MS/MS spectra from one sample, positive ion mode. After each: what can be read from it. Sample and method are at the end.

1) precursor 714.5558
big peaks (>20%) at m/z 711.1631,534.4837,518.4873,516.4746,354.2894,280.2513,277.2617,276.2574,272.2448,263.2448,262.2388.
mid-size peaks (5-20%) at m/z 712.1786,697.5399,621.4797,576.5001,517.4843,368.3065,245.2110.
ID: A weak lead: HexCer 34:2;O3, C40H75NO9, [M+H]+. Retention 415 s.

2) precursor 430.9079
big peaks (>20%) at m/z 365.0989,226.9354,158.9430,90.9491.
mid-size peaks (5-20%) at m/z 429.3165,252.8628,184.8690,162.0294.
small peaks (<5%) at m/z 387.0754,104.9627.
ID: Likely inorganic or metal-containing ion. Retention 554 s.

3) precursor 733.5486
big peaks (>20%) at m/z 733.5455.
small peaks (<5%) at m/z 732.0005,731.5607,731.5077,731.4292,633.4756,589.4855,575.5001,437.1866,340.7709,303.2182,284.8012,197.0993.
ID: Best ion formula, uncertain: C39H78N2O8P+. Another ion of the same compound would help confirm this. Retention 412 s.

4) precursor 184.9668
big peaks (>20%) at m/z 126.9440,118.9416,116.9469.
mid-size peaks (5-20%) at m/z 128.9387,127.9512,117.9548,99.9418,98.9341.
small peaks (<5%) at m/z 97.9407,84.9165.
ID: Likely inorganic or metal-containing ion. Retention 564 s.

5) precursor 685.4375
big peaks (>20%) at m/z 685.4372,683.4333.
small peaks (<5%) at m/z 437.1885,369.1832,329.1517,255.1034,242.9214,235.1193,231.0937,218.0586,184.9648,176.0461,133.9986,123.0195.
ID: Best ion formula, uncertain: C42H63NaO4P+. Another ion of the same compound would help confirm this. Retention 504 s.

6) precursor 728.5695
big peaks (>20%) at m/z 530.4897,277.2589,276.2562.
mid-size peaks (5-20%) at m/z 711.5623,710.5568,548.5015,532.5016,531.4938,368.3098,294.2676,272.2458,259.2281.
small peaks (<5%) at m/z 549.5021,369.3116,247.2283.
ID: Best ion formula, uncertain: C41H78NO9+. This scan alone may not settle the call. Much of the strong signal is not assigned to this ion. Retention 426 s.

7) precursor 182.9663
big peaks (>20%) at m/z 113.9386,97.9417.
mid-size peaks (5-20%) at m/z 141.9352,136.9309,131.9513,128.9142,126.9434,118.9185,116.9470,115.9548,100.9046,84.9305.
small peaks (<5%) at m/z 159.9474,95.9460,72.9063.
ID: Likely inorganic or metal-containing ion. Retention 582 s.

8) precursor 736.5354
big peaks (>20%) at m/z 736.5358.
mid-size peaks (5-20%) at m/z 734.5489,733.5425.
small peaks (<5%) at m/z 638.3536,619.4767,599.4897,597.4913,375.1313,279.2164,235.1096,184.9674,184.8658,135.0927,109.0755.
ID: Best ion formula, uncertain: C40H75NNaO9+. Another ion of the same compound would help confirm this. Retention 415 s.

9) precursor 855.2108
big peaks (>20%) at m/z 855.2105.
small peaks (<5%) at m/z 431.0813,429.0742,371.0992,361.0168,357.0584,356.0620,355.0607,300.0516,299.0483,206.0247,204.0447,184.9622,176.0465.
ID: Best ion formula, uncertain: C42H40NaO18+. This scan alone may not settle the call. Retention 460 s.
Peak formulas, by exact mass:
  176.0465 = C10H8O3+•
  357.0584 = C16H14NaO8+
  361.0168 = C14H10NaO10+
  371.0992 = C16H19O10+
  855.2105 = precursor

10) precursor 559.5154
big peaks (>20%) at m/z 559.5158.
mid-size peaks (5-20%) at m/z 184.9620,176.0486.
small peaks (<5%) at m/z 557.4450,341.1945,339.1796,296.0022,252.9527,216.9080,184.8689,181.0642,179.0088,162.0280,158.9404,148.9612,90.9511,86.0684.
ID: Likely inorganic or metal-containing ion. This scan alone may not settle the call. Retention 517 s.

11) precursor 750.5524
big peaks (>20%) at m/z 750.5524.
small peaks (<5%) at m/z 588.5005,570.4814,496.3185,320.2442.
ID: Best ion formula, uncertain: C43H76NO9+. Retention 428 s.
Peak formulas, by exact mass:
  320.2442 = C16H34NO5+
  570.4814 = C41H62O+•
  588.5005 = C37H66NO4+
  750.5524 = precursor

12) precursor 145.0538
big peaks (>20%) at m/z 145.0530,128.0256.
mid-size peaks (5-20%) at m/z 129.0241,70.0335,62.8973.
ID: Best ion formula, uncertain: C6H10ClN2+. This scan alone may not settle the call. Retention 423 s.
Peak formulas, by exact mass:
  128.0256 = C6H7ClN+ (NH3 lost)
  145.0530 = precursor

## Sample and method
Organism: Bjerkandera adusta
Mass spectrometer: impact HD
Run details: material: mushroom fruiting body tissue; setting: wild collected, mushroom festival, rural; extract: methanol
Project: Mount Pisgah Mushrooms 2019 Samples
Keywords: Mushrooms, Mount Pisgah
Accession: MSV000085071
